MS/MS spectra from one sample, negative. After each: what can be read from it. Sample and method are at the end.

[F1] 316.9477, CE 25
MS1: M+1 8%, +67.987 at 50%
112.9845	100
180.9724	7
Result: Likely inorganic or metal-containing ion. A better scan would help confirm this. Retention time: 1021 s.

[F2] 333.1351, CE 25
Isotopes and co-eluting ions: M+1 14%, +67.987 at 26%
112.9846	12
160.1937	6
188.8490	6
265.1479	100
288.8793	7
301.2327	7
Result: Ion formula probably C13H26NaO6S-. This ion alone may not settle the call. Retention time: 1024 s.
Fragment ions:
m/z 112.9846 C2H2NaO4-
m/z 265.1479 C12H25O4S- loss of CHNaO2

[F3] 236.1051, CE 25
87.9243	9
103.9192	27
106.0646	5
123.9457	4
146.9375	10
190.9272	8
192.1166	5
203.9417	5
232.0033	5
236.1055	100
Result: Likely inorganic or metal-containing ion. The spectrum may be mixed. Retention time: 1024 s.

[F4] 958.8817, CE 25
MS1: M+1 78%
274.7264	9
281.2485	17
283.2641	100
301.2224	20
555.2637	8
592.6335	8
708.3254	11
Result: Ion formula probably C61H116NO6-. A better scan would help confirm this. Retention time: 1023 s.
Fragment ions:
m/z 281.2485 C18H33O2-
m/z 283.2641 C18H35O2-

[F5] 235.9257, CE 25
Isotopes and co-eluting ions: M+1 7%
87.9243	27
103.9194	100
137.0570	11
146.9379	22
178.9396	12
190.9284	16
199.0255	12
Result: Likely inorganic or metal-containing ion. Retention time: 1022 s.

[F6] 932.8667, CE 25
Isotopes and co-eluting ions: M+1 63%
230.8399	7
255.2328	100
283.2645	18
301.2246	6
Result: Ion formula probably C59H114NO6-. A better scan would help confirm this. Retention time: 1024 s.
Fragment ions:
m/z 255.2328 C16H31O2-
m/z 283.2645 C18H35O2-

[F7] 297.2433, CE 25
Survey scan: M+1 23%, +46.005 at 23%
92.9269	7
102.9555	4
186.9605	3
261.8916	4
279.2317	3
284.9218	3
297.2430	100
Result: Ion formula probably C18H33O3-. A better scan would help confirm this. Retention time: 1024 s.

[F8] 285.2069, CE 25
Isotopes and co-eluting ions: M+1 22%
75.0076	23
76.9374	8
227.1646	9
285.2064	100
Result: Ion formula probably C16H29O4-. Retention time: 1023 s.

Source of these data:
Organism or sample type: Mus musculus
Instrument: Thermo Q Exactive Plus Orbitrap
Treatment: 24 h fasting then N-acetylcysteine
Material: liver
Genotype: wild type
Time: 3 h NAC
Method: negative mode, reversed phase C18
This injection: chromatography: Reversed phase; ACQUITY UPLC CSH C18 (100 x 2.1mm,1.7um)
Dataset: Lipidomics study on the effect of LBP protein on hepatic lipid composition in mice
